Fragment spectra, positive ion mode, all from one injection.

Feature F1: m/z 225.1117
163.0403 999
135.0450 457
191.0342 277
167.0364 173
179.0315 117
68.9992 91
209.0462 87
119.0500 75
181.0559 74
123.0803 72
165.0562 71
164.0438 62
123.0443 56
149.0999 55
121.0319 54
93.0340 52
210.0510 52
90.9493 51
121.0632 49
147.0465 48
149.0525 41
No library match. Formula candidates: C12H17O4+ 0.15. It comes off at 1.4 min.

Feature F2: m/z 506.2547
148.0404 999 C8H6NO2+
506.2551 636 C30H36NO6+ precursor
218.0453 431 C11H8NO4+
216.0299 370 C11H6NO4+
219.0528 160 C11H9NO4+•
122.0603 160 C7H8NO+
284.0930 134 C16H14NO4+
203.1441 112 C14H19O+
106.0310 102
149.0443 96
504.2383 91
337.1834 68 C22H25O3+
221.1565 67 C14H21O2+
202.0497 58
231.1749 47 C16H23O+
488.2480 47 C30H34NO5+ loss of H2O
249.1138 46 C14H17O4+
217.0327 44
299.2050 41
145.0996 40
234.0423 38
173.1353 38
Ion C30H36NO6+, likely [M+H]+ of C30H35NO6; structure open. Estimated probability 0.84. It comes off at 3.9 min.
Candidates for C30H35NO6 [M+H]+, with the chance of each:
  decaturin B, CC1=CCC2C34CCC(O)(OC3)C(C)(C)C4CCC2(C)C12Oc1cc(-c3cccnc3)oc(=O)c1C2O: 0.11
  other: 0.89

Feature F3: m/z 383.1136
151.0399 999 C8H7O3+
215.0715 587 C13H11O3+
233.0821 226 C13H13O4+
187.0770 118 C12H11O2+
190.0636 110 C11H10O3+•
152.0440 94
216.0747 80
191.0704 72 C11H11O3+
145.0656 29
234.0862 16
153.0455 16
173.0599 15
123.0440 13
188.0788 12
189.0909 11
Tentatively mitorubrin, CC=CC1=CC2=CC(=O)C(C)(OC(=O)c3c(C)cc(O)cc3O)C(=O)C2=CO1 (C21H18O7, [M+H]+). Estimated probability 0.55. It comes off at 4.4 min.
Candidates, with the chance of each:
  mitorubrin, CC=CC1=CC2=CC(=O)C(C)(OC(=O)c3c(C)cc(O)cc3O)C(=O)C2=CO1 as [M+H]+: 0.55
  Purpurquinone C, CC=CC1=CC2=CC(=O)C(C)(OC(=O)c3c(C)cc(O)cc3O)C(=O)C2(O)CO1 as [M+H-H2O]+: 0.03
  Talaraculone F, Cc1cc(O)cc(O)c1C(=O)OC1C2=COC(C=CCO)=CC2=CC(=O)C1(C)O as [M+H-H2O]+: 0.03
  other: 0.39

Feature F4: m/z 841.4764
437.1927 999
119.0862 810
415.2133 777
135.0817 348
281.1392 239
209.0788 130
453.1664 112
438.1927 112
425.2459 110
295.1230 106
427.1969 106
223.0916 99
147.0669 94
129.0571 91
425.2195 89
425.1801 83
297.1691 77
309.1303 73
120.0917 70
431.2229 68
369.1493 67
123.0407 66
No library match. Formula: undetermined. By mass alone: 135.0817 C9H11O+, 119.0862 C9H11+. It comes off at 4.5 min.

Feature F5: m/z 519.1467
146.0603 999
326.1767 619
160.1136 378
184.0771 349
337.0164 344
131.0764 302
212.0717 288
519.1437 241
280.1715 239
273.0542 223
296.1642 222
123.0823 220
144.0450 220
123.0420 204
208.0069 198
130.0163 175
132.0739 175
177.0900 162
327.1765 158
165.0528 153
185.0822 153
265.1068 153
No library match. Formula: undetermined. By mass alone: 160.1136 C11H14N+, 123.0823 C8H11O+. It comes off at 4.4 min.

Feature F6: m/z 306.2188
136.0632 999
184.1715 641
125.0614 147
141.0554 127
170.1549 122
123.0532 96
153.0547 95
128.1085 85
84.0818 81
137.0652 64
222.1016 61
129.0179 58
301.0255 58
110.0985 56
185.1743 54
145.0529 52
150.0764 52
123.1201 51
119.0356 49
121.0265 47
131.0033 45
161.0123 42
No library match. Formula candidates: C17H28N3O2+ 0.32. By mass alone: 128.1085 C7H14NO+, 125.0614 C7H9O2+, 84.0818 C5H10N+. It comes off at 0.2 min.

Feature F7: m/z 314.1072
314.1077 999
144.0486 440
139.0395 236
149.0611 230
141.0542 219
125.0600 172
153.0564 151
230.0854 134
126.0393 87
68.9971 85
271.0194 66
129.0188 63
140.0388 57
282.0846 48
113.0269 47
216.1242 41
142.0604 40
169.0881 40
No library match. Formula: undetermined. By mass alone: 169.0881 C9H13O3+, 153.0564 C8H9O3+. It comes off at 0.6 min.

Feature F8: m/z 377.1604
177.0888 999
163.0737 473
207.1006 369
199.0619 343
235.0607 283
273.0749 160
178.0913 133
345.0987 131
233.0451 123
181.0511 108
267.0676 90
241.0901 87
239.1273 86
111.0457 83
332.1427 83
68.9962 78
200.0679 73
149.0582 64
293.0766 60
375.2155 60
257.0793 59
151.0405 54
Ion formula probably C20H25O7+. Some main peaks are unassigned, so the spectrum may be mixed. It comes off at 3.4 min.

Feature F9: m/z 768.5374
398.2421 999 C18H32N5O5+
376.2589 292 C16H34N5O5+
377.2603 129
399.2441 126
318.3011 69
249.1163 40 C15H13N4+
397.1838 40
295.1519 33
123.0807 30
193.0822 29
123.0450 28
195.0994 26
265.1043 26
383.1639 25
237.1070 24
165.0513 23
121.0627 21
149.0591 21
197.0818 21
311.1482 21
353.1576 21
137.0547 20
Ion formula probably C42H70N7O6+. This ion alone may not settle the call. Estimated probability 0.71. It comes off at 4.4 min.

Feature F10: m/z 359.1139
165.0557 999 C9H9O3+
359.1143 684 C19H19O7+ precursor
219.0666 562 C12H11O4+
217.0518 389 C12H9O4+
211.0619 316 C10H11O5+
193.0500 258 C10H9O4+
155.0722 252 C8H11O3+
179.0709 241 C10H11O3+
137.0600 195
166.0607 175
313.0723 121 C17H13O6+ loss of C2H6O
235.0602 120
91.0548 112 C7H7+
123.0810 105 C8H11O+
122.0379 103 C7H6O2+•
299.0913 100
119.0503 99 C8H7O+
109.0659 89 C7H9O+
151.0753 80
197.0833 76 C10H13O4+
331.1189 65 C18H19O6+ loss of CO
218.0527 60
Ion C19H19O7+, likely [M+H]+ of C19H18O7; structure open. Estimated probability 0.82. It comes off at 4.2 min.
Candidates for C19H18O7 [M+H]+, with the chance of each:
  Methoxyvermistatin, CC=Cc1occ(C2OC(=O)c3cc(OC)cc(OC)c32)c(=O)c1OC: 0.28
  other: 0.72

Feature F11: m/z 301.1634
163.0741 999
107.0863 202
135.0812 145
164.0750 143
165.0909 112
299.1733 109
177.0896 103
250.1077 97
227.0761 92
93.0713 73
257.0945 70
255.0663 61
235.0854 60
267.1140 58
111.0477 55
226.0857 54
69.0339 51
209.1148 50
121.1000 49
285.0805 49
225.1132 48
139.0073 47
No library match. Formula: undetermined. By mass alone: 107.0863 C8H11+, 93.0713 C7H9+. It comes off at 3.0 min.

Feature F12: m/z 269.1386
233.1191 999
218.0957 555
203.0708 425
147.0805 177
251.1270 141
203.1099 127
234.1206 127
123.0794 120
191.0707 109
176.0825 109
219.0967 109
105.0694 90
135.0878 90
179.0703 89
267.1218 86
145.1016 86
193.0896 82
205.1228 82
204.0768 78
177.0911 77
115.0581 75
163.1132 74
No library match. Formula candidates: C14H21O5+ 0.86. Top candidate: [M+H]+ of C14H20O5. Assuming C14H21O5+: fragment formulas: 233.1191 C14H17O3+, 205.1228 C13H17O2+, 203.0708 C12H11O3+, 191.0707 C11H11O3+, 163.1132 C11H15O+, 145.1016 C11H13+. Mass differences fit 2 H2O to 233.1191, C6H10O4 to 123.0794. It comes off at 4.3 min.

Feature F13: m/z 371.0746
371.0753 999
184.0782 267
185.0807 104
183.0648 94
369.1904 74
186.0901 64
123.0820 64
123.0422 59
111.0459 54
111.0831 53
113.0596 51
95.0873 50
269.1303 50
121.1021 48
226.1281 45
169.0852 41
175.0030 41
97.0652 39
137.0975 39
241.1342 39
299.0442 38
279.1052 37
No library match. Formula: undetermined. By mass alone: 137.0975 C9H13O+, 123.0820 C8H11O+, 121.1021 C9H13+. It comes off at 3.7 min.

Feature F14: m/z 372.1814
223.0611 999 C11H11O5+
233.0452 273 C12H9O5+
179.0349 178 C9H7O4+
172.0409 148 C10H6NO2+
184.0767 142 C12H10NO+
197.0453 106 C9H9O5+
268.2621 89
251.0563 86
165.0562 63 C9H9O3+
190.0519 63 C10H8NO3+
224.0651 53
195.0685 36
180.0441 35
137.0259 34
240.0678 33
123.0821 31
69.0348 29
146.0594 29
269.2710 26
158.0574 26
212.0709 25
185.0803 25
Ion formula probably C21H26NO5+. Estimated probability 0.84. It comes off at 4.5 min.

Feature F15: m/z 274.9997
165.0668 999 C8H9N2O2+
119.0734 449 C8H9N+•
164.0271 279 C9H7ClN+
257.9969 248 C10H8Cl2N2O2+•
117.0584 115 C8H7N+•
145.0517 101
118.0643 90
259.9940 90
91.0568 86
84.9425 76
151.0660 66
166.0236 66
82.9448 63 CHCl2+
148.0632 61
228.0004 57
150.0231 52
229.9952 45
166.0691 44
115.0554 40
149.0954 39
134.0614 38
149.0135 33
Ion formula probably C10H9Cl2N2O3+. Estimated probability 0.53. It comes off at 3.2 min.
Candidates, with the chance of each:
  2,2-dichloro-N-[2-hydroxy-2-(4-nitrophenyl)ethyl]acetamide, O=C(NCC(O)c1ccc([N+](=O)[O-])cc1)C(Cl)Cl as [M+H-H2O]+: 0.30
  O=C(C(Cl)Cl)N1CCc2cc([N+](=O)[O-])ccc21 as [M+H]+ (in silico): 0.03
  other: 0.67

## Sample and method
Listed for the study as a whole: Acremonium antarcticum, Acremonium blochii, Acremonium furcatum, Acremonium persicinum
Instrument: impact HD
Preparation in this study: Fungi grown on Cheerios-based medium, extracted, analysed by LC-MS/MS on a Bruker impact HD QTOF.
Medium: Cheerios-based medium
Method: LC-MS/MS, Bruker impact HD
Dataset: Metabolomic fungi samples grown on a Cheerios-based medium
